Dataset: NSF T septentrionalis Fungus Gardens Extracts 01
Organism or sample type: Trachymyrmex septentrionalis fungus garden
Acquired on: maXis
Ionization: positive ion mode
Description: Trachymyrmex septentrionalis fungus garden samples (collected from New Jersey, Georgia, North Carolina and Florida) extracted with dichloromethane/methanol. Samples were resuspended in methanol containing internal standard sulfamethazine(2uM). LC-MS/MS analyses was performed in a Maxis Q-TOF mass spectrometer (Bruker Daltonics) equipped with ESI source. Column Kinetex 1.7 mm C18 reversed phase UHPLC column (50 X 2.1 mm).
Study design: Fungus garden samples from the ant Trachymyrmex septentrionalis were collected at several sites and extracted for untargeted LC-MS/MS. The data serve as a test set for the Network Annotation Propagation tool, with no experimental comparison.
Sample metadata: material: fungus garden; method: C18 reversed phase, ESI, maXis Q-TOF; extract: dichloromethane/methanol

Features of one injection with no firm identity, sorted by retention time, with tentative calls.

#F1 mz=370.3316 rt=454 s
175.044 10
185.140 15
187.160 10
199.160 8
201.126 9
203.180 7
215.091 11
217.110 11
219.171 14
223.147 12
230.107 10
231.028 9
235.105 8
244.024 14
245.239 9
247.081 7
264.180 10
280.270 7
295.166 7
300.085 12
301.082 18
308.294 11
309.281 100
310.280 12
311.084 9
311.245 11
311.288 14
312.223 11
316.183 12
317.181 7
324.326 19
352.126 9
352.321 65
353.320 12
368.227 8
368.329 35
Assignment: Composition C22H44NO3+; not identified further.

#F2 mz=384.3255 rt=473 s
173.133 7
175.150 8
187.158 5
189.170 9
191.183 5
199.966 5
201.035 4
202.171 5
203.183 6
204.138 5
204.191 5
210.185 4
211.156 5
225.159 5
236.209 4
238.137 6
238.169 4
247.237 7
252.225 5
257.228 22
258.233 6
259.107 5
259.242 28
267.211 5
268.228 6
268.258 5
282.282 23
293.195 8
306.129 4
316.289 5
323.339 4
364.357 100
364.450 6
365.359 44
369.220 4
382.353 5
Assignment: Best ion formula, uncertain: C26H42NO+. Much of the strong signal is not assigned to this ion.

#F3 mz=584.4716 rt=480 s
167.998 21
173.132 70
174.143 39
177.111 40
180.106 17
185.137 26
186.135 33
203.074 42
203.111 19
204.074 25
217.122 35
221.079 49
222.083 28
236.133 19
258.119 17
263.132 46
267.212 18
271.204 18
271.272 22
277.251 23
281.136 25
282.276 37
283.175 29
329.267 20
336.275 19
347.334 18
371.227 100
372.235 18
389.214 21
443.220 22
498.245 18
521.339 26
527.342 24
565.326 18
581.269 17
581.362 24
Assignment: Best ion formula, uncertain: C30H66NO9+. This scan alone may not settle the call.

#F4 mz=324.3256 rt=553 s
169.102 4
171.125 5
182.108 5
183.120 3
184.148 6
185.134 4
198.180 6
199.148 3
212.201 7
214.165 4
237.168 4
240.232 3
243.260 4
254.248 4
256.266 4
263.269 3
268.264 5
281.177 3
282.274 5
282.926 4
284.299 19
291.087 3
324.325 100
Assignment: Best ion formula, uncertain: C21H42NO+. This scan alone may not settle the call.

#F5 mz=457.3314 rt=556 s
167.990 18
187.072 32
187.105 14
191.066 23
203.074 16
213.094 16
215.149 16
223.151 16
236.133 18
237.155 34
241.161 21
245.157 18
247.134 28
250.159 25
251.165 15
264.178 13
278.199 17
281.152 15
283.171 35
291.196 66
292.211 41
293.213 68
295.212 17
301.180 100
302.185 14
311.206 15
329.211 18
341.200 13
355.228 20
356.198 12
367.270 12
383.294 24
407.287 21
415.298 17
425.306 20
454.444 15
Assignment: Best ion formula, uncertain: C29H45O4+. Much of the strong signal is not assigned to this ion.

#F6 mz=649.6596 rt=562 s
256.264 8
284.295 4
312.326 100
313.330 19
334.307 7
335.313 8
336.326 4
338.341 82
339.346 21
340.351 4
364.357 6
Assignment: Best ion formula, uncertain: C42H85N2O2+. Class: Fatty Acyls.
Assigned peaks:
  m/z 364.357 C24H46NO+
  m/z 338.341 C22H44NO+
  m/z 336.326 C22H42NO+
  m/z 312.326 C20H42NO+
  m/z 284.295 C18H38NO+
  m/z 256.264 C16H34NO+

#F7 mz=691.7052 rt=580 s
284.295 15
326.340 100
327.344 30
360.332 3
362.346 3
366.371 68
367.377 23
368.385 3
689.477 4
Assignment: Formula candidates: C45H91N2O2+ (44% of fragment height).

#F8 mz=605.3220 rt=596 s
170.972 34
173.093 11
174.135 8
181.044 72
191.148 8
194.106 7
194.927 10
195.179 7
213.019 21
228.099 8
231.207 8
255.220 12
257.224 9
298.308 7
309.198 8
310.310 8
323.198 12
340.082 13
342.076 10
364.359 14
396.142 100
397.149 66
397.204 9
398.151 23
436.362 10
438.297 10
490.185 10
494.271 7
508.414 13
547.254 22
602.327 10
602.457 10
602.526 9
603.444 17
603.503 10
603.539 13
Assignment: Best ion formula, uncertain: C35H45N2O7+.
